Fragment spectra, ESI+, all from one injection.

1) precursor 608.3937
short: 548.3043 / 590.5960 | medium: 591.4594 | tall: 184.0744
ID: Ion formula probably C30H59NO9P+. Class: Glycerophospholipids. Retention 8.2 min.
Annotated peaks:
  184.0744: C5H15NO4P+

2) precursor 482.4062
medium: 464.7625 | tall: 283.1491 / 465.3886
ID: Ion formula C25H56NO7+; adduct and structure open. This scan alone may not settle the call. Some main peaks are unassigned, so the spectrum may be mixed. Retention 7.8 min.

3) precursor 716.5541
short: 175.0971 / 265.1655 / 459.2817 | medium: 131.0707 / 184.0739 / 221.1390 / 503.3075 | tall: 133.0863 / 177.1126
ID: Tentatively CCCCCCCCCCCCCCOCCOCCOCCOCCOCCOCCOCCOCCOCCOCCOCCO or a related isomer (C36H74O12, [M+NH4]+). Class: Organooxygen compounds. Retention 7.8 min.
Annotated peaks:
  131.0707: C6H11O3+
  133.0863: C6H13O3+
  177.1126: C8H17O4+
  221.1390: C10H21O5+
  503.3075: C22H47O12+
Structure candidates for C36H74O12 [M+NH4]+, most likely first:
  CCCCCCCCCCCCCCOCCOCCOCCOCCOCCOCCOCCOCCOCCOCCOCCO: 50%
  other: 50%

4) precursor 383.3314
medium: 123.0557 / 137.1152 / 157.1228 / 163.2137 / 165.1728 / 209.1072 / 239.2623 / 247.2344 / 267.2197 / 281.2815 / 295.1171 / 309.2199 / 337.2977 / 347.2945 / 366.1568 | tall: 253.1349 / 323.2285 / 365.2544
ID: By mass alone: 157.1228 C9H17O2+, 123.0557 C6H7N2O+. No confident formula. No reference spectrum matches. Retention 13.0 min.

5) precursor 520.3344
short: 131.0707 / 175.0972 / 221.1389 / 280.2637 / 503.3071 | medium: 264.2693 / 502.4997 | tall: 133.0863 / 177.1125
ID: Likely undecaethylene glycol, OCCOCCOCCOCCOCCOCCOCCOCCOCCOCCOCCO (C22H46O12, [M+NH4]+). Class: Organooxygen compounds. Retention 2.8 min.
Annotated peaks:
  131.0707: C6H11O3+
  133.0863: C6H13O3+ from *CCOCCOCCO
  177.1125: C8H17O4+ from *CCOCCOCCOCCO
  221.1389: C10H21O5+ from *CCOCCOCCOCCOCCO
  264.2693: C18H34N+
  280.2637: C18H34NO+
Structure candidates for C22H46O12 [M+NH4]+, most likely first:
  undecaethylene glycol, OCCOCCOCCOCCOCCOCCOCCOCCOCCOCCOCCO: 85%
  other: 15%

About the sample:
Organism: Homo sapiens
MS platform: LTQ Velos ETD
Study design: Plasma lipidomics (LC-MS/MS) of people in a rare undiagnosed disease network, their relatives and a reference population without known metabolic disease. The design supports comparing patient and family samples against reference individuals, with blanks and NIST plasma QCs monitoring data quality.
Method: LC-MS/MS lipidomics positive mode
Clinical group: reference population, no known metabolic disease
Material: blood plasma
Title: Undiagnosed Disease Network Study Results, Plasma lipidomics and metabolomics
